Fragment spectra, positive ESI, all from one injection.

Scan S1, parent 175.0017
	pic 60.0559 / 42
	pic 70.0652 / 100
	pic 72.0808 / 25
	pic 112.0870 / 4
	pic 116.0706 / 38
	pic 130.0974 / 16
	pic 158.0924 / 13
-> Ion formula probably C5H4KN4O+. Another ion of the same compound would help confirm this. Much of the strong signal is not assigned to this ion. Elutes at 0.4 min.

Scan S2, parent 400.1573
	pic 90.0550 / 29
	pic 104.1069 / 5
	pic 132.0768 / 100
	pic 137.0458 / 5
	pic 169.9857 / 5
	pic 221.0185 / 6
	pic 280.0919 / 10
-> By mass alone: 104.1069 C5H14NO+, 90.0550 C3H8NO2+. Elutes at 0.4 min.

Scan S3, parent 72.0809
	pic 53.0390 / 4
	pic 55.0546 / 100 <C4H7+ (loss of NH3)>
	pic 56.0498 / 5 <C3H6N+ (loss of CH4)>
	pic 57.0576 / 26
	pic 72.0808 / 88 <precursor>
-> Ion formula C4H10N+; adduct and structure open. Elutes at 0.4 min.

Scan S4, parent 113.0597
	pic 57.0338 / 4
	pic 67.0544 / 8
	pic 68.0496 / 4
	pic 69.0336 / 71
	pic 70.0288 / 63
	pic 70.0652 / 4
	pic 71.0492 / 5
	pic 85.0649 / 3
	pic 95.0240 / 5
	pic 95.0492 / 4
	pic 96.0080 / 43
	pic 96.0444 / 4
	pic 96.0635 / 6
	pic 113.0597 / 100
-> Ion C6H9O2+, likely [M+H]+ of C6H8O2; structure open. Elutes at 0.4 min.

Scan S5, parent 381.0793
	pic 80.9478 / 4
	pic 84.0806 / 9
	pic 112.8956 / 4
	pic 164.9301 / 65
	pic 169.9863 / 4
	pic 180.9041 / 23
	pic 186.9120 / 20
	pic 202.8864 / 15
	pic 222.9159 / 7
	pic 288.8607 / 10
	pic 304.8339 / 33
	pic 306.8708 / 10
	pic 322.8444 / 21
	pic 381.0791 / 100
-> Reads as inorganic or metal-containing ion. Elutes at 0.4 min.

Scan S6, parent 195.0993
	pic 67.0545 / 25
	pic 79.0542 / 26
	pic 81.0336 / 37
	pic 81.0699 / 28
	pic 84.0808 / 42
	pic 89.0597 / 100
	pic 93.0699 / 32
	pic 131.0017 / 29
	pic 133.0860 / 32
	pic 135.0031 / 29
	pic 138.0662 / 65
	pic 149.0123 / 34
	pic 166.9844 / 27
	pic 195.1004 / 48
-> By mass alone: 138.0662 C6H8N3O+, 133.0860 C6H13O3+, 89.0597 C4H9O2+, 84.0808 C5H10N+, 81.0699 C6H9+, 67.0545 C5H7+. Elutes at 0.3 min.

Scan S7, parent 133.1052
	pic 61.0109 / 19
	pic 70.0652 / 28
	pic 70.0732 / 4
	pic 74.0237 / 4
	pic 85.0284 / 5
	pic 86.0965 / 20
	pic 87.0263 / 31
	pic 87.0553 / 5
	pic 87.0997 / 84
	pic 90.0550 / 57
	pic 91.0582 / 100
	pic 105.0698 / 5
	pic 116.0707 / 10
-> Ion formula C6H14NO2+; adduct and structure open. The selected precursor is its M+1 isotope peak. Elutes at 0.4 min.

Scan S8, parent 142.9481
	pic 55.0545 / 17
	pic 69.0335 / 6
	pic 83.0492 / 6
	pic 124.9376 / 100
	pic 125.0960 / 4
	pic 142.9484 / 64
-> Losses from the precursor: H2O to 124.9376. Elutes at 0.4 min.

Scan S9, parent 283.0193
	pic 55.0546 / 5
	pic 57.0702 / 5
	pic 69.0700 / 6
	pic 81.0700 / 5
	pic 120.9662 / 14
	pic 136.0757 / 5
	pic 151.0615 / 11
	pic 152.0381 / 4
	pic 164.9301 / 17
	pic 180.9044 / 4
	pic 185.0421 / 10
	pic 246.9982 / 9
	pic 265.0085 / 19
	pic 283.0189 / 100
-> Losses from the precursor: H2O to 265.0085, 2 H2O to 246.9982, H3PO4 to 185.0421, C6H10O5 to 120.9662. By mass alone: 81.0700 C6H9+, 69.0700 C5H9+, 57.0702 C4H9+, 55.0546 C4H7+. Elutes at 0.4 min.

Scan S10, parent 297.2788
	pic 55.0546 / 72 <C4H7+>
	pic 57.0702 / 54 <C4H9+>
	pic 67.0544 / 52 <C5H7+>
	pic 69.0700 / 100 <C5H9+>
	pic 81.0700 / 73 <C6H9+>
	pic 83.0855 / 66 <C6H11+>
	pic 93.0700 / 55 <C7H9+>
	pic 95.0856 / 70 <C7H11+>
	pic 97.1012 / 58 <C7H13+>
	pic 121.1012 / 51 <C9H13+>
	pic 135.1169 / 51 <C10H15+>
	pic 180.9041 / 54
	pic 247.2422 / 86 <C18H31+ (loss of CH6O2)>
	pic 265.2530 / 59 <C18H33O+ (loss of CH4O)>
-> Tentatively the lipid FA 18:1 methyl ester (C19H36O2, [M+H]+). Elutes at 0.4 min.

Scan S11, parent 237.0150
	pic 61.0109 / 57 <C2H5S+>
	pic 67.0544 / 9
	pic 81.0700 / 10
	pic 86.0058 / 12 <C3H4NS+>
	pic 93.0698 / 7
	pic 95.0855 / 10
	pic 120.0809 / 30
	pic 132.9873 / 26
	pic 146.0600 / 17 <C9H8NO+ (loss of CHNS2)>
	pic 150.0578 / 7
	pic 152.0165 / 32 <C7H6NOS+ (loss of C3H3NS)>
	pic 177.0118 / 77 <C8H5N2OS+ (loss of C2H4S)>
	pic 193.9736 / 8
	pic 237.0155 / 100 <precursor>
-> Ion C10H9N2OS2+, likely [M+H]+ of C10H8N2OS2; structure open. Likely class: Benzothiazoles. Elutes at 0.4 min.
Chance of each structure for C10H8N2OS2 [M+H]+: 2-(4,5-dihydro-1,3-thiazol-2-yl)-1,3-benzothiazol-6-ol, Oc1ccc2nc(C3=NCCS3)sc2c1: 39%; 2-(4,5-dihydro-1,3-thiazol-2-yl)-1,2-benzothiazol-3-one, O=c1c2ccccc2sn1C1=NCCS1: 7%; 2-(4,5-dihydro-1,3-thiazol-2-yl)-1,3-benzothiazol-4-ol, Oc1cccc2sc(C3=NCCS3)nc12: 4%; none of these: 50%

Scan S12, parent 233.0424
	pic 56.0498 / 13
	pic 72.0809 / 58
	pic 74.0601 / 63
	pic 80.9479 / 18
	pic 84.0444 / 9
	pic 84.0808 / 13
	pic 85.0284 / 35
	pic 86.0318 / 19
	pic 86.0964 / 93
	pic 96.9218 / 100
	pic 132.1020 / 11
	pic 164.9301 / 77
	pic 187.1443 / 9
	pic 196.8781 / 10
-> By mass alone: 85.0284 C4H5O2+, 84.0808 C5H10N+, 84.0444 C4H6NO+, 74.0601 C3H8NO+, 72.0809 C4H10N+, 56.0498 C3H6N+. Elutes at 0.3 min.

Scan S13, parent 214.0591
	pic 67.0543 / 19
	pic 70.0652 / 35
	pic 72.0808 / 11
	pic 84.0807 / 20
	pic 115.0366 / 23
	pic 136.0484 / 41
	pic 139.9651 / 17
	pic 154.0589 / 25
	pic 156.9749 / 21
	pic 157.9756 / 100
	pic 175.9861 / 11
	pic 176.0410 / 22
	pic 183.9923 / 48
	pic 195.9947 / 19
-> Ion formula C6H13KN3O3+; adduct and structure open. Another ion of the same compound would help confirm this. Elutes at 0.3 min.

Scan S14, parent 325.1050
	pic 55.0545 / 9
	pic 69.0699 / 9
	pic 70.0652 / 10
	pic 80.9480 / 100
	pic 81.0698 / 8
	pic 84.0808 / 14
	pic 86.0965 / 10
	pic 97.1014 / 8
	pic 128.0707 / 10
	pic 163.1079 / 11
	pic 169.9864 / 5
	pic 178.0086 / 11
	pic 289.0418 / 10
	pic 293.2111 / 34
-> By mass alone: 163.1079 C6H15N2O3+, 128.0707 C6H10NO2+, 97.1014 C7H13+, 86.0965 C5H12N+, 84.0808 C5H10N+, 81.0698 C6H9+, 70.0652 C4H8N+, 69.0699 C5H9+, 55.0545 C4H7+. Elutes at 0.4 min.

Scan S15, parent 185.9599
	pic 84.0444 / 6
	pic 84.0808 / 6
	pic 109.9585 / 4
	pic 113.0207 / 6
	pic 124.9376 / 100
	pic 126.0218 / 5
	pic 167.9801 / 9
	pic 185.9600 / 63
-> Not annotated. Elutes at 0.3 min.

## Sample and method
Sample origin: Mus musculus
Instrument: Q Exactive
Preparation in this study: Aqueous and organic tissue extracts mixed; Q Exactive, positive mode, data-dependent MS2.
Material: oesophagus tissue
Method: Q Exactive, positive mode, ddMS2
Extract: aqueous and organic extracts mixed
Title: Mice GIMap Oesophagus Positive
